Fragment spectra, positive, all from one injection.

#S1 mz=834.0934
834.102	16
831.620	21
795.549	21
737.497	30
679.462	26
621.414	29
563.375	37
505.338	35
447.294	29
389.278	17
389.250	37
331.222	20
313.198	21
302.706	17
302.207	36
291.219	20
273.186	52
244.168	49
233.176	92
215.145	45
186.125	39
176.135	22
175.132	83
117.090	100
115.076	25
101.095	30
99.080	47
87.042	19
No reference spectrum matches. No confident formula. Small ions: 115.076 C6H11O2+, 99.080 C6H11O+. Observed at 535 s.

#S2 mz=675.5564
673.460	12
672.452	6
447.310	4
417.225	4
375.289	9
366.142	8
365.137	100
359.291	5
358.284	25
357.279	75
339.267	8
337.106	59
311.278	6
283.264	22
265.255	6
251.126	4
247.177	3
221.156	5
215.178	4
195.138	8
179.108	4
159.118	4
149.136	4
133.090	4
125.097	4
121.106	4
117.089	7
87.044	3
Ion C42H75O6+, likely [M+H]+ of C42H74O6; structure open. Observed at 536 s.

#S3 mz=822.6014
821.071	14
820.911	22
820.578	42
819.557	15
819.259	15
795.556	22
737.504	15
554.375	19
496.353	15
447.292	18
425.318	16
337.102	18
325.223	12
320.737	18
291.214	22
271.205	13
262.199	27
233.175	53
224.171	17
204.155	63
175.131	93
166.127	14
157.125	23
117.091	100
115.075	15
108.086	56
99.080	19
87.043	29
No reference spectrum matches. No confident formula. Small ions: 117.091 C6H13O2+, 115.075 C6H11O2+, 87.043 C4H7O2+. Observed at 536 s.

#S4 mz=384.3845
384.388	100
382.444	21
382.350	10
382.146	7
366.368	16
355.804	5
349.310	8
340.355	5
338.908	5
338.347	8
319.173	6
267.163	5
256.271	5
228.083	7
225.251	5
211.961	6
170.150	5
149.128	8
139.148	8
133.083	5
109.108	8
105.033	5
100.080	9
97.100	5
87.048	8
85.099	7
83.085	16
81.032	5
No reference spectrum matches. No confident formula. Small ions: 149.128 C6H17N2O2+, 139.148 C10H19+, 83.085 C6H11+. Observed at 537 s.

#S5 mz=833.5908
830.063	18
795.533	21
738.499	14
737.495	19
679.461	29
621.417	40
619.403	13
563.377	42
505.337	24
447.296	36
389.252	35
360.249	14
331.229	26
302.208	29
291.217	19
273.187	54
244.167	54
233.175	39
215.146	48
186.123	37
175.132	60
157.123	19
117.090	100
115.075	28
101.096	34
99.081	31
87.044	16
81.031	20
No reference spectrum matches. No confident formula. Small ions: 115.075 C6H11O2+, 101.096 C6H13O+, 99.081 C6H11O+, 87.044 C4H7O2+. Observed at 537 s.

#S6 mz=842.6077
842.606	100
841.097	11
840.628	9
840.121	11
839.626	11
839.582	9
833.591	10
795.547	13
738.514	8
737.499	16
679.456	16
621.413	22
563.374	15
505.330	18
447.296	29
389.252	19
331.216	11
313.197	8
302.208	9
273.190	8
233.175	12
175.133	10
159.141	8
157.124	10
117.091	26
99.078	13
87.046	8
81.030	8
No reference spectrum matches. No confident formula. Small ions: 117.091 C6H13O2+. Observed at 538 s.

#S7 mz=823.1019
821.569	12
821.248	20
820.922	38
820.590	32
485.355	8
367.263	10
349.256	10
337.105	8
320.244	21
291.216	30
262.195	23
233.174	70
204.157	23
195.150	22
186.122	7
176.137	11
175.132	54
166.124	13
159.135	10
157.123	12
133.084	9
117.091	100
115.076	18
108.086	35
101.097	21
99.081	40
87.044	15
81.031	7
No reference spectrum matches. No confident formula. Small ions: 117.091 C6H13O2+, 101.097 C6H13O+, 99.081 C6H11O+, 87.044 C4H7O2+. Observed at 538 s.

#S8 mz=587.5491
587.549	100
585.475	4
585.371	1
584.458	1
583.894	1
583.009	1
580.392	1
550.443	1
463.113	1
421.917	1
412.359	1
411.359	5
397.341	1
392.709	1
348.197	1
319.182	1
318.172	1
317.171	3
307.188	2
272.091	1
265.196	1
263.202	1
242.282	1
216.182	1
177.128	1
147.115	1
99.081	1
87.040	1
Best ion formula, uncertain: C36H72N2NaO2+. Another ion of the same compound would help confirm this. Observed at 539 s.

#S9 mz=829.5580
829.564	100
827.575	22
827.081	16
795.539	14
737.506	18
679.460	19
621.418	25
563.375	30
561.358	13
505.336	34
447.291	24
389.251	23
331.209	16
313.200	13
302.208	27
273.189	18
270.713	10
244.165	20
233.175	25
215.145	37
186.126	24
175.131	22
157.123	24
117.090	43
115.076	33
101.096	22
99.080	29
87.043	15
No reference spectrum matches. No confident formula. Small ions: 101.096 C6H13O+. Observed at 541 s.

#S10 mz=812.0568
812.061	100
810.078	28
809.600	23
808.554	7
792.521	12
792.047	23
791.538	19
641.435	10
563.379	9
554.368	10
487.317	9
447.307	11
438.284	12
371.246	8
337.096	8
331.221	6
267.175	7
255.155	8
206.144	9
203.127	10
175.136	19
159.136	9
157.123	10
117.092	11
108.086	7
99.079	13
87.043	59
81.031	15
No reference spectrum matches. No confident formula. Precursor loses HF to 792.047. Small ions: 87.043 C4H7O2+. Observed at 542 s.

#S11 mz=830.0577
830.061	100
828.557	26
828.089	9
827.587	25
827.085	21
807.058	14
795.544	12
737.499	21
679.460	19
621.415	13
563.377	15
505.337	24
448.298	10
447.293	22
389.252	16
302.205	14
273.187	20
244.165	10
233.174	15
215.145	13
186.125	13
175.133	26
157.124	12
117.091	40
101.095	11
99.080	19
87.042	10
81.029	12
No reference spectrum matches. No confident formula. Small ions: 117.091 C6H13O2+, 99.080 C6H11O+. Observed at 542 s.

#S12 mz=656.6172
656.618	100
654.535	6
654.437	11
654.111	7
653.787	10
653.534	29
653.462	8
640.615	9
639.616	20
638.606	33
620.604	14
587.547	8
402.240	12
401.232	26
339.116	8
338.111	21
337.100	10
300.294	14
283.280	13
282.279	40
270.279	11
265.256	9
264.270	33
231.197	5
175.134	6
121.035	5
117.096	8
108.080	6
Probably Cer 40:0;O4, C40H81NO5, as [M+H]+. Observed at 542 s.

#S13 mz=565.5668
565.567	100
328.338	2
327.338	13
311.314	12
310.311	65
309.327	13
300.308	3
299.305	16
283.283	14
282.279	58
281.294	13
Likely N-[2-(hexadecanoylamino)ethyl]octadecanamide, CCCCCCCCCCCCCCCCCC(=O)NCCNC(=O)CCCCCCCCCCCCCCC or a close isomer (C36H72N2O2, [M+H]+). Likely class: Fatty Acyls. Observed at 543 s.
Structure candidates for C36H72N2O2 [M+H]+, most likely first: 0.73 N-[2-(hexadecanoylamino)ethyl]octadecanamide, CCCCCCCCCCCCCCCCCC(=O)NCCNC(=O)CCCCCCCCCCCCCCC | 0.27 none of these
Assigned peaks: 281.294: C18H37N2+ | 282.279: C18H36NO+ | 299.305: C18H39N2O+ | 309.327: C20H41N2+ | 310.311: C20H40NO+ | 327.338: C20H43N2O+ | 565.567: C36H73N2O2+ (precursor)

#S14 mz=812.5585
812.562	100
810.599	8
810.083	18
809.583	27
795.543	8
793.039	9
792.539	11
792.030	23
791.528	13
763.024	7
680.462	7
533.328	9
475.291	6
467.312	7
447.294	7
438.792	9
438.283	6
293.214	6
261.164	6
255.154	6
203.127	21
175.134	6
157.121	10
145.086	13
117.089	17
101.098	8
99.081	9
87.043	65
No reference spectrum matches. No confident formula. Small ions: 145.086 C7H13O3+, 99.081 C6H11O+. Observed at 543 s.

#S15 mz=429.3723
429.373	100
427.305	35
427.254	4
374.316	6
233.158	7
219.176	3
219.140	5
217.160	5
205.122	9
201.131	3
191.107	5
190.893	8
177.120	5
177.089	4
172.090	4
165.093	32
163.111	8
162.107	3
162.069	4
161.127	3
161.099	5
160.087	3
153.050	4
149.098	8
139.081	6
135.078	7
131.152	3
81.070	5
Best ion formula, uncertain: C29H49O2+. Observed at 546 s.

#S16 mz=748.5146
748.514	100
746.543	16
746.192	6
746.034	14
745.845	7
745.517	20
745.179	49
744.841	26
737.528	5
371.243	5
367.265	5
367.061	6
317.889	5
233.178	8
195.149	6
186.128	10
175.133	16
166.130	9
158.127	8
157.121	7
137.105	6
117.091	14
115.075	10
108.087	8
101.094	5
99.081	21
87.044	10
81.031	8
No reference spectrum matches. No confident formula. Small ions: 117.091 C6H13O2+, 99.081 C6H11O+, 87.044 C4H7O2+. Observed at 546 s.

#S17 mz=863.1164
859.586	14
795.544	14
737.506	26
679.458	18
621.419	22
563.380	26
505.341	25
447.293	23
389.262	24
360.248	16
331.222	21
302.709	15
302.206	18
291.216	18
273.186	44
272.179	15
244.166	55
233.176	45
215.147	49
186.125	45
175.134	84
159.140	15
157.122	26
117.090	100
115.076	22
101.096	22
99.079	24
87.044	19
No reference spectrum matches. No confident formula. Small ions: 157.122 C9H17O2+, 115.076 C6H11O2+, 101.096 C6H13O+, 87.044 C4H7O2+. Observed at 548 s.

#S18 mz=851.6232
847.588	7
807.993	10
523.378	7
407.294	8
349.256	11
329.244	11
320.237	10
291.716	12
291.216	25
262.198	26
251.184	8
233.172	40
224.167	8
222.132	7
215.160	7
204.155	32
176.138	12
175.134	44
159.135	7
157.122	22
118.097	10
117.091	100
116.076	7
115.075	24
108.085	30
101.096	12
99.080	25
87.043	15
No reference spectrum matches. No confident formula. Small ions: 157.122 C9H17O2+, 101.096 C6H13O+, 99.080 C6H11O+. Observed at 548 s.

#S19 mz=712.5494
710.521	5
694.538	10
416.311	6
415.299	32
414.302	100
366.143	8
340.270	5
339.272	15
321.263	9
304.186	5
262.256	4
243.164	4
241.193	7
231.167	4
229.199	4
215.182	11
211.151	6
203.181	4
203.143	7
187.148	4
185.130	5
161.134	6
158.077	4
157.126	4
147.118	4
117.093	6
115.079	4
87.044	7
Ion formula C44H74NO6+; adduct and structure open. A better scan would help confirm this. Observed at 549 s.

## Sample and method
Organism: Homo sapiens
Acquired on: maXis
Material: feces
Data set: Danone fermentation study
Keywords: fecal, fermentation, fermented foods
